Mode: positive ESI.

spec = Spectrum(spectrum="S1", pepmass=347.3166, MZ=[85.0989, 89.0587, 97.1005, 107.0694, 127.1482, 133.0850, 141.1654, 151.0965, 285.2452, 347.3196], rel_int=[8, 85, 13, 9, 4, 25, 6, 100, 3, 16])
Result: Ion C20H43O4+, likely [M+H]+ of C20H42O4; structure open. This scan alone may not settle the call. Eluted at 7.2 min.
Possible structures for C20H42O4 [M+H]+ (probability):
2-[2-(2-tetradecoxyethoxy)ethoxy]ethanol, CCCCCCCCCCCCCCOCCOCCOCCO 0.34
2-[2-(2-tetradecan-5-yloxyethoxy)ethoxy]ethanol, CCCCCCCCCC(CCCC)OCCOCCOCCO 0.03
none of these 0.63
Assigned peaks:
151.0965: C6H15O4+
127.1482: C9H19+
107.0694: C4H11O3+
97.1005: C7H13+

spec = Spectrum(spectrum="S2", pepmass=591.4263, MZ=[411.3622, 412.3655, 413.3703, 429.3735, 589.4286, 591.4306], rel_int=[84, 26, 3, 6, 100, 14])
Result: Ion C35H59O7+, likely [M+H]+ of C35H58O7; structure open. Eluted at 7.0 min.

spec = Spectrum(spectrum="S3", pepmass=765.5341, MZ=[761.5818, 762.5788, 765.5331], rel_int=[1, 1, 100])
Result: Tentative composition C38H78NaO13+. Another ion of the same compound would help confirm this. Eluted at 7.0 min.

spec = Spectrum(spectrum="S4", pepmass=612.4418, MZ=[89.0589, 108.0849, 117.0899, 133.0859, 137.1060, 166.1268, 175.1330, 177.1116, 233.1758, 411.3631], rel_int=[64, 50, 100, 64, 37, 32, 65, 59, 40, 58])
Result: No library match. No formula scored well. Small ions: 133.0859 C6H13O3+, 89.0589 C4H9O2+. Commonly read as 133.0859 (polyethylene glycol unit), 89.0589 (polyethylene glycol unit), though other structures fit. Eluted at 7.2 min.

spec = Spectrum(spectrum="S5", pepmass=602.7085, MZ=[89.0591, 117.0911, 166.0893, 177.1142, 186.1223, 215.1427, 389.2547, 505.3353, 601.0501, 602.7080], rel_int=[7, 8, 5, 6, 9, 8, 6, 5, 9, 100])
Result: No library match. No formula scored well. Small ions: 117.0911 C6H13O2+, 89.0591 C4H9O2+. Commonly read as 89.0591 (polyethylene glycol unit), though other structures fit. Eluted at 7.2 min.

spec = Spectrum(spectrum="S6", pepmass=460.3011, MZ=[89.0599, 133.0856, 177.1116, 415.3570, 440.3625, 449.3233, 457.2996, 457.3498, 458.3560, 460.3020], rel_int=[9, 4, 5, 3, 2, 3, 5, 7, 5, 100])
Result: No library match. No formula scored well. Small ions: 133.0856 C6H13O3+, 89.0599 C4H9O2+. Commonly read as 133.0856 (polyethylene glycol unit), 89.0599 (polyethylene glycol unit), though other structures fit. Eluted at 7.0 min.

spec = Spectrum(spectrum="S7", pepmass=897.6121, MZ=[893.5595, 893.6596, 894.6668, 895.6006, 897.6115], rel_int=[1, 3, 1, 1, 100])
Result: Tentative composition C44H90NaO16+. Another ion of the same compound would help confirm this. Eluted at 7.0 min.

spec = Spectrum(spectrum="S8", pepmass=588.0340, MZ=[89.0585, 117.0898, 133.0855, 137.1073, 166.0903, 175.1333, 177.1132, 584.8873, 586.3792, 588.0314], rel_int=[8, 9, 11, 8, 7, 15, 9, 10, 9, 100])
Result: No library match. No formula scored well. Small ions: 137.1073 C8H13N2+. Eluted at 7.2 min.

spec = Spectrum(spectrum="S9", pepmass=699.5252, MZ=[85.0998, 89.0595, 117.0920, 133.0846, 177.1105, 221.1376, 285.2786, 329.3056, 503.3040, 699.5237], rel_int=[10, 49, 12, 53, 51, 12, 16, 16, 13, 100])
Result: Tentative composition C36H75O12+. This scan alone may not settle the call. Eluted at 7.0 min.

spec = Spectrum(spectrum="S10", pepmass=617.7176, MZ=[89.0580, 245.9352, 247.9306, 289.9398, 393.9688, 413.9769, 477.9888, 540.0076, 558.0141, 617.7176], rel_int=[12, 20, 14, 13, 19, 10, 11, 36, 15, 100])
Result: Likely inorganic or metal-containing ion. Eluted at 7.2 min.

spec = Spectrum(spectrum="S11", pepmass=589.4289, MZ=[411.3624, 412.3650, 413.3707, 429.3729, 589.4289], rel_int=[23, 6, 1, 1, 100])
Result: Tentative composition C30H62NaO9+. Another ion of the same compound would help confirm this. Eluted at 7.1 min.

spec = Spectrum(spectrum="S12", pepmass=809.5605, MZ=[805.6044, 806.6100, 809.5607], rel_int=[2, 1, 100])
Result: Tentative composition C40H82NaO14+. Another ion of the same compound would help confirm this. Eluted at 7.0 min.

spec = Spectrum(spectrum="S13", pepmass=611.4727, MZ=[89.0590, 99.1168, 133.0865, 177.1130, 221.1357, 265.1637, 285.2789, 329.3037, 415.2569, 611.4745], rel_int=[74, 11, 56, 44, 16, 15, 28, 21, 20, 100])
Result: Likely CCCCCCCCCCCCCCOCCOCCOCCOCCOCCOCCOCCOCCOCCO or a close isomer (C32H66O10, [M+H]+). Likely class: Organooxygen compounds. Eluted at 7.1 min.
Possible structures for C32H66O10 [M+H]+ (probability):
CCCCCCCCCCCCCCOCCOCCOCCOCCOCCOCCOCCOCCOCCO 0.71
none of these 0.29
Assigned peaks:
611.4745: C32H67O10+ precursor
329.3037: C20H41O3+
285.2789: C18H37O2+
265.1637: C12H25O6+
133.0865: C6H13O3+
99.1168: C7H15+
89.0590: C4H9O2+

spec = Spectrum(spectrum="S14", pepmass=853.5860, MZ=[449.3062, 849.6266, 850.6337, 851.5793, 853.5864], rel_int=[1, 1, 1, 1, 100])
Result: Tentative composition C42H86NaO15+. Another ion of the same compound would help confirm this. Eluted at 7.0 min.

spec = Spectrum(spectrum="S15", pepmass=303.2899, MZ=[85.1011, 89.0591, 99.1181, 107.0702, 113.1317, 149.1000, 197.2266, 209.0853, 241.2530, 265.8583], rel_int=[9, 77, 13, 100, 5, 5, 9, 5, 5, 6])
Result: Tentatively 2-(2-tetradecoxyethoxy)ethanol, CCCCCCCCCCCCCCOCCOCCO or a related isomer (C18H38O3, [M+H]+). Eluted at 7.2 min.
Possible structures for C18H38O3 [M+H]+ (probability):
2-(2-tetradecoxyethoxy)ethanol, CCCCCCCCCCCCCCOCCOCCO 0.51
none of these 0.49
Assigned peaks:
241.2530: C16H33O+ (loss of C2H6O2)
197.2266: C14H29+
113.1317: C8H17+
107.0702: C4H11O3+
85.1011: C6H13+
